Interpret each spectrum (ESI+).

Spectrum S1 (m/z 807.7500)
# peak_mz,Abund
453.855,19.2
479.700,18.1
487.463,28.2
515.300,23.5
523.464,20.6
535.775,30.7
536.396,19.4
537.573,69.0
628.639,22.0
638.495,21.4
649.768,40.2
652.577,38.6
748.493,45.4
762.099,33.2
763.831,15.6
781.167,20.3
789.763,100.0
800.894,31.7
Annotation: Tentative composition C50H99N2O5+. Eluted at 4084 s.

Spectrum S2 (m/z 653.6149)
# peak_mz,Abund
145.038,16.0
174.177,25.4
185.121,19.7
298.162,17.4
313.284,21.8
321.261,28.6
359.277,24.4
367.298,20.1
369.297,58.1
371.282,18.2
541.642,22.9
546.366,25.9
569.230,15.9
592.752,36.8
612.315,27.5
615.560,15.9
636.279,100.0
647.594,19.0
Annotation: Tentative composition C40H81N2O4+. This ion alone may not settle the call. Eluted at 4085 s.

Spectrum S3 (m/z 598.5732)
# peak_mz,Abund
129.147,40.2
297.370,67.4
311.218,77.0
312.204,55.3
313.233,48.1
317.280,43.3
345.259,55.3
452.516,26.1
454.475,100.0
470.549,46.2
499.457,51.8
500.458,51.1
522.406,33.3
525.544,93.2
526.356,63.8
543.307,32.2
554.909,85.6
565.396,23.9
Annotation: Tentative composition C37H76NO4+. A better scan would help confirm this. Eluted at 4091 s.

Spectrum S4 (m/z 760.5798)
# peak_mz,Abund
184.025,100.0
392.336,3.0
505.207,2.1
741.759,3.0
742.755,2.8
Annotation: Tentative composition C42H83NO8P+. A better scan would help confirm this. Eluted at 4092 s.

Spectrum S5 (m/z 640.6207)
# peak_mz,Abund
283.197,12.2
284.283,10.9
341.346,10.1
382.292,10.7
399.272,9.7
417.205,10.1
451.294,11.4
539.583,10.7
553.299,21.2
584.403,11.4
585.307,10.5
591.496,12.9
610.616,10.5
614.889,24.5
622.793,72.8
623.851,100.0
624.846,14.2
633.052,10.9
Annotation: Tentative composition C40H82NO4+. A better scan would help confirm this. Some main peaks are unassigned, so the spectrum may be mixed. Eluted at 4093 s.

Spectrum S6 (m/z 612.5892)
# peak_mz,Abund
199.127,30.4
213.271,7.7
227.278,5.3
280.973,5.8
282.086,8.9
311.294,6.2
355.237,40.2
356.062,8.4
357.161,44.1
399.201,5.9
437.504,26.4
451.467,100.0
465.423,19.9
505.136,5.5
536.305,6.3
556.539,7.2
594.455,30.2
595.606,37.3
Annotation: Tentative composition C38H78NO4+. Some main peaks are unassigned, so the spectrum may be mixed. Eluted at 4099 s.

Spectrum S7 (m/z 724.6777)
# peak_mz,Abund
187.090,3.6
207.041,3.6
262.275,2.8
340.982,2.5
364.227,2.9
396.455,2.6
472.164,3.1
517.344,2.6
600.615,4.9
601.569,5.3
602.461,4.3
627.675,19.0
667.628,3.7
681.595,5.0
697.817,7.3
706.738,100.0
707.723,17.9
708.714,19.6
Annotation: Tentative composition C45H90NO5+. Eluted at 4100 s.

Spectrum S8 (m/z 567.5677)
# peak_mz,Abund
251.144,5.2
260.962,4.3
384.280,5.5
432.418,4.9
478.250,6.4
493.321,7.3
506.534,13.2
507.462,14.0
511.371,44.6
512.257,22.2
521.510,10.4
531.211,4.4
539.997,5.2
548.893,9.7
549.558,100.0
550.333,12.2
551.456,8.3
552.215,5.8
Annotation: Tentative composition C37H75O3+. Eluted at 4102 s.

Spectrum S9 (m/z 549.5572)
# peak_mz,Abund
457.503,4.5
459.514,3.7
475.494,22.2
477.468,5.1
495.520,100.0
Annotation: Tentative composition C37H73O2+. A better scan would help confirm this. Eluted at 4104 s.

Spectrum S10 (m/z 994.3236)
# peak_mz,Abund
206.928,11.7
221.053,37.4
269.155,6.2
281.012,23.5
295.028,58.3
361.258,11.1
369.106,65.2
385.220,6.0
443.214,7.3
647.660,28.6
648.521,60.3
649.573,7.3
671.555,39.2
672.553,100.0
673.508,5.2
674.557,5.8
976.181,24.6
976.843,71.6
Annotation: Reads as siloxane background ion. A better scan would help confirm this. Eluted at 4106 s.

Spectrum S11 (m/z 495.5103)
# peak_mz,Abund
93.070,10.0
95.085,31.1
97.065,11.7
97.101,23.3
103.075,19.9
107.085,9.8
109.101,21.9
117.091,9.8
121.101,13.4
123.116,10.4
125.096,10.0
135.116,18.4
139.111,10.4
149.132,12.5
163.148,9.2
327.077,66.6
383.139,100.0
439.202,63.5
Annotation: Tentative composition C33H67O2+. Some main peaks are unassigned, so the spectrum may be mixed. Eluted at 4107 s.

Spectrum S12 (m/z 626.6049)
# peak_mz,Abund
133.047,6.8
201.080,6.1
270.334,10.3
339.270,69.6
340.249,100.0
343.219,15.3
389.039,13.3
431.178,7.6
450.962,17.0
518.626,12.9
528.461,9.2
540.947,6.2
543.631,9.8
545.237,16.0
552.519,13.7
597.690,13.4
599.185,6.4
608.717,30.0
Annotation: Tentative composition C39H80NO4+. A better scan would help confirm this. Eluted at 4111 s.

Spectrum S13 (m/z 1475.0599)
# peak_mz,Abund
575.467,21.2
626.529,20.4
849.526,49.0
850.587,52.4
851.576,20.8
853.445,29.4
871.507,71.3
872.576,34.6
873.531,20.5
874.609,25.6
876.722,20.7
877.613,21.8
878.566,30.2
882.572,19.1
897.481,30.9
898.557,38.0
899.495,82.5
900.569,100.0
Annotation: Tentative composition C81H154NO17P2+. Some main peaks are unassigned, so the spectrum may be mixed. Eluted at 4112 s.

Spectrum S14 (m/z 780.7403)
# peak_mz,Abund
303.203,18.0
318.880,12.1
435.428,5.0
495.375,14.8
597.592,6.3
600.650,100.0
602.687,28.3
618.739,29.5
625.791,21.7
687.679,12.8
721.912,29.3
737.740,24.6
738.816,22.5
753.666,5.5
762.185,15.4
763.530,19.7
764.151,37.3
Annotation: Tentative composition C49H98NO5+. A better scan would help confirm this. Eluted at 4113 s.

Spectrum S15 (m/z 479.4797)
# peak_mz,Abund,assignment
95.085,20.0,C7H11+
97.101,19.0,C7H13+
103.075,3.3,C5H11O2+
109.101,18.2,C8H13+
111.117,13.2,C8H15+
121.101,3.3,C9H13+
123.116,10.2,C9H15+
125.132,3.8,C9H17+
135.116,6.0,C10H15+
137.132,5.3,C10H17+
139.111,5.5,C9H15O+
149.132,4.4,C11H17+
151.148,3.4,C11H19+
153.126,3.8,C10H17O+
167.143,4.1,C11H19O+
405.406,3.6,
425.434,58.6,C28H57O2+ loss of C4H6
479.480,100.0,C32H63O2+ (precursor)
Annotation: Tentative composition C32H63O2+. Eluted at 4114 s.

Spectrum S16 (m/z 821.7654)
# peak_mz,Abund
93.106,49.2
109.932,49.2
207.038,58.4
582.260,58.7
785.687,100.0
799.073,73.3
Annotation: Tentative composition C51H101N2O5+. This ion alone may not settle the call. Eluted at 4117 s.

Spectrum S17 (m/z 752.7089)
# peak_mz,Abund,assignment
93.070,20.4,C7H9+
95.085,36.7,C7H11+
107.085,22.3,C8H11+
109.101,20.7,C8H13+
119.085,29.8,C9H11+
121.101,28.0,C9H13+
123.116,18.5,C9H15+
133.101,21.4,C10H13+
135.116,26.5,C10H15+
203.179,26.7,C15H23+
294.315,27.2,C20H40N+
361.272,91.1,C23H37O3+
364.260,16.3,
384.382,19.2,C24H50NO2+
389.304,100.0,C25H41O3+
392.291,43.9,
479.481,27.1,C32H63O2+
734.736,60.8,
Annotation: Tentative composition C47H94NO5+. A better scan would help confirm this. Eluted at 4119 s.

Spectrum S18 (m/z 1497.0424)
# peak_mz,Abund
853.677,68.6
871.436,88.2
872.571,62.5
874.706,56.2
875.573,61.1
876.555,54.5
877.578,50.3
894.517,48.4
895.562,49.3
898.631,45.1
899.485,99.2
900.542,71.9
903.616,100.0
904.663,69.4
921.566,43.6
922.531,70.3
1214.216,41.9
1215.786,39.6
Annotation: Tentative composition C81H153NNaO17P2+. This ion alone may not settle the call. Some main peaks are unassigned, so the spectrum may be mixed. Eluted at 4121 s.

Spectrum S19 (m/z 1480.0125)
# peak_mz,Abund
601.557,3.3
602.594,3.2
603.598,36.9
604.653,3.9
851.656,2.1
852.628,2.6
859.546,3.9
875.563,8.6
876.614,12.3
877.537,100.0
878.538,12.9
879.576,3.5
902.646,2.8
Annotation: Tentative composition C81H150NaO17P2+. A better scan would help confirm this. Some main peaks are unassigned, so the spectrum may be mixed. Eluted at 4122 s.

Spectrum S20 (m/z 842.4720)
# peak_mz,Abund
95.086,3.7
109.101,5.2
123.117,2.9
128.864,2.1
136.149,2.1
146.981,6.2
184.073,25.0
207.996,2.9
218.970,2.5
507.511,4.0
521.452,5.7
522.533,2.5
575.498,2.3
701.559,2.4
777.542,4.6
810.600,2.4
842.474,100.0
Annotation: Fragments with one fitting formula: 123.117 C9H15+, 109.101 C8H13+, 95.086 C7H11+. Eluted at 4126 s.

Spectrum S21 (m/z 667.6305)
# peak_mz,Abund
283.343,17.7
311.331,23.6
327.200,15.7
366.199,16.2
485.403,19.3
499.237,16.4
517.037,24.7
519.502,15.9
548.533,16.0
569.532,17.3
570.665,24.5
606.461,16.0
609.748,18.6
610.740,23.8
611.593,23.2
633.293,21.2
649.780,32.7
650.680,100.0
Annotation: The ion is C41H83N2O4+. A better scan would help confirm this. Eluted at 4136 s.

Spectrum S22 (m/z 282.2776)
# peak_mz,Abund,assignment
95.085,10.0,C7H11+
97.101,15.5,C7H13+
100.075,7.1,C5H10NO+
109.101,8.5,C8H13+
111.080,5.8,C7H11O+
111.117,11.1,C8H15+
114.091,11.8,C6H12NO+
121.101,8.5,C9H13+
125.096,5.3,C8H13O+
128.107,10.1,C7H14NO+
135.116,13.2,C10H15+
142.122,6.6,C8H16NO+
149.132,11.1,C11H17+
163.148,7.8,
177.163,5.8,
247.241,35.6,C18H31+ loss of H2O + NH3
265.252,31.1,C18H33O+ loss of NH3
282.278,100.0,C18H36NO+ (precursor)
Annotation: A weak lead: FA 18:1 amide, C18H35NO, [M+H]+. Eluted at 4138 s.

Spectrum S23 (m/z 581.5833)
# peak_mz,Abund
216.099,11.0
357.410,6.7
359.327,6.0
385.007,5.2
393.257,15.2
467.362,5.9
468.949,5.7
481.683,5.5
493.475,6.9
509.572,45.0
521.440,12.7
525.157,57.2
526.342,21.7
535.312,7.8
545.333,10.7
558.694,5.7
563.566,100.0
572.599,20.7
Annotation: Tentative composition C38H77O3+. A better scan would help confirm this. Eluted at 4140 s.

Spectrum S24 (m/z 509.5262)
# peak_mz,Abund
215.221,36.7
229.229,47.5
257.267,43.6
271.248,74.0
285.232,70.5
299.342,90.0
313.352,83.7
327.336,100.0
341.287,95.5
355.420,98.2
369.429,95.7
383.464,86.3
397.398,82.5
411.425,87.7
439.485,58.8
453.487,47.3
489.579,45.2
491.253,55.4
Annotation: Tentative composition C34H69O2+. Some main peaks are unassigned, so the spectrum may be mixed. Eluted at 4142 s.

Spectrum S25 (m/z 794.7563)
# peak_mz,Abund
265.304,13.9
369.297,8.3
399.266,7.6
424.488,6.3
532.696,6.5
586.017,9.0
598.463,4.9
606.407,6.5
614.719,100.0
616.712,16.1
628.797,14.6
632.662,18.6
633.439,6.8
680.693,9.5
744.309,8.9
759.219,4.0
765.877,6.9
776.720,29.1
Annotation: Tentative composition C50H100NO5+. Eluted at 4145 s.

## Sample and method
Organism or sample type: Mus musculus
Instrument: LTQ Orbitrap Velos
Preparation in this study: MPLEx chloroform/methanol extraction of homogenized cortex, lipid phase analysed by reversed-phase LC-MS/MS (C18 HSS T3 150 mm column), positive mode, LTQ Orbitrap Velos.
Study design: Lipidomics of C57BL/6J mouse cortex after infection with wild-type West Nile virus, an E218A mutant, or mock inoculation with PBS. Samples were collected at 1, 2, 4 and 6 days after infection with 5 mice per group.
This injection: strain: C57BL/6J; method: LC-MS/MS lipidomics, positive mode, C18 150 mm; material: brain cortex; time: 4 days; treatment: mock (PBS); extract: MPLEx chloroform/methanol, lipid phase
Project: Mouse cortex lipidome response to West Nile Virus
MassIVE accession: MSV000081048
